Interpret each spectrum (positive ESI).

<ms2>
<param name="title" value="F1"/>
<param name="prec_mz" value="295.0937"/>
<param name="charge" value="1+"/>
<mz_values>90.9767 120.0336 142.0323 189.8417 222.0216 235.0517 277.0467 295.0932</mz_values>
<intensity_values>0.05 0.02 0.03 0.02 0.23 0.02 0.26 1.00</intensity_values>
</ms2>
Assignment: Composition C16H16NaO4+; not identified further. This ion alone may not settle the call. It comes off at 250 s.

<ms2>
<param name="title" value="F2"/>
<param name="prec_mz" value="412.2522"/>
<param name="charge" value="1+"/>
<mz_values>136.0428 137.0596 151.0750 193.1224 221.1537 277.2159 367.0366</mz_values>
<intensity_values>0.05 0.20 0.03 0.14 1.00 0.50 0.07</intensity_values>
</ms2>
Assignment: Tentative formulas, best first: C22H38NO4S+ (score 0.79, explains 92%). Top candidate: [M+H]+ of C22H37NO4S. It comes off at 256 s.

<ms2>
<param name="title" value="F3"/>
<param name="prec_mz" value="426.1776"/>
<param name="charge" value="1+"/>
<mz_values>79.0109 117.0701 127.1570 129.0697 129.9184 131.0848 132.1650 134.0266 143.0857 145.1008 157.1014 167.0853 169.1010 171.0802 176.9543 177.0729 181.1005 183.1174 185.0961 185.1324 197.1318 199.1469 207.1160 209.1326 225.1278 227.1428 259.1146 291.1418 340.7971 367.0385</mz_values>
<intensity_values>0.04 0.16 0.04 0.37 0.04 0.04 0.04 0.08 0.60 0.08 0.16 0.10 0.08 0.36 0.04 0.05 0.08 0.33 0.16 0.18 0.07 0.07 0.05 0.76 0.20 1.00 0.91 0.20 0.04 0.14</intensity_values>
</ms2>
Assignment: Small ions: 143.0857 C11H11+, 129.0697 C10H9+, 117.0701 C9H9+. Tentative formulas, best first: C21H32NO4S2+ (score 0.28, explains 96%). It comes off at 250 s.

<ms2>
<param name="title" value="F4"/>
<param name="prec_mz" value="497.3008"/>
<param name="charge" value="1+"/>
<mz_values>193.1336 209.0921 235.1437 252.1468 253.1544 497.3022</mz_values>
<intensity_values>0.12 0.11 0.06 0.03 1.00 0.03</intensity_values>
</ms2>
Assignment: Peaks explained: 253.1544 C13H21N2O3+, 235.1437 C13H19N2O2+, 209.0921 C10H13N2O3+, 193.1336 C11H17N2O+. Ion formula probably C29H41N2O5+. (p = 0.68). It comes off at 254 s.
Ranked candidates for C29H40N2O5 [M+H]+: COc1ccc2cc(C(C(=O)N3CCC(OC(=O)NC(C)(C)C)CC3)C3(O)CCCCC3)ccc2c1 (20%) | COc1ccc2cc(C(C(=O)N3CCC(N(C(=O)O)C(C)(C)C)CC3)C3(O)CCCCC3)ccc2c1 (7%) | none of these (73%)

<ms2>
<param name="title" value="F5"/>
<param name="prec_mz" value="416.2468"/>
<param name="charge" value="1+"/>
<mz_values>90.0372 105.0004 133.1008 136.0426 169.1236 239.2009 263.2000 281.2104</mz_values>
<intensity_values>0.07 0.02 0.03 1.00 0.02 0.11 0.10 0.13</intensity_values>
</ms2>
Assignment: Ion formula probably C21H38NO5S+. This spectrum alone may not be enough to confirm it. (p = 0.52). It comes off at 252 s.

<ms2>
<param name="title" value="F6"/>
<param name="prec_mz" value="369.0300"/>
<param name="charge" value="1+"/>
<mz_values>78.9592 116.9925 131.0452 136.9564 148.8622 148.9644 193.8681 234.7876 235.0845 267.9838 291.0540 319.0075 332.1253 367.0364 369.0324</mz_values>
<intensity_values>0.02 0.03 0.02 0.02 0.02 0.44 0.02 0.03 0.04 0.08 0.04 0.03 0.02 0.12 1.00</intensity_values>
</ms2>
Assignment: Tentative formulas, best first: C15H14ClN2O5S+ (score 0.20, explains 64%). It comes off at 260 s.

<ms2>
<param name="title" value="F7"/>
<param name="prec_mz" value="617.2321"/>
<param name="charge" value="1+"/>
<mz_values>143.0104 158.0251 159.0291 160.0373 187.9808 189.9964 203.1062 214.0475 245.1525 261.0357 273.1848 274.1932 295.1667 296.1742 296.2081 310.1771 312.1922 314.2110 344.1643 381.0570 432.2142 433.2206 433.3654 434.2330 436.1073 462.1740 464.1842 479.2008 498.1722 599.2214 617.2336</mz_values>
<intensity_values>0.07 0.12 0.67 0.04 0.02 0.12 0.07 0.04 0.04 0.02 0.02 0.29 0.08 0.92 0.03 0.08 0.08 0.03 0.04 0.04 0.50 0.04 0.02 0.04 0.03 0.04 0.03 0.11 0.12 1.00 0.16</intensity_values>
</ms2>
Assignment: Neutral losses: H2O to 599.2214. Tentative formulas, best first: C28H38N2NaO12+ (score 0.33, explains 96%). It comes off at 262 s.

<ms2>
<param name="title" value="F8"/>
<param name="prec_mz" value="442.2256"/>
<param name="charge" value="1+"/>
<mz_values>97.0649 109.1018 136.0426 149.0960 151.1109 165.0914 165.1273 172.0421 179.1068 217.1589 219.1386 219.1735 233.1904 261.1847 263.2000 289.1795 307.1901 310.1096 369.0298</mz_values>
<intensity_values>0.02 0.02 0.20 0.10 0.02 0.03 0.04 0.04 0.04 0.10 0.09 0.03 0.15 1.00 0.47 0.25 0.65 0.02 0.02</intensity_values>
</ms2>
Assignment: Small ions: 149.0960 C10H13O+. Tentative formulas, best first: C22H36NO6S+ (score 0.80, explains 96%). It comes off at 249 s.

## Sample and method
Sample origin: Pseudomonas
Acquired on: Q Exactive
Preparation in this study: Crude Pseudomonas extract fractionated by SPE (20-100%) and numbered chromatographic fractions; LC-MS/MS on a Q Exactive.
This injection: fraction: 9
Dataset: Fractions Pseudomonas
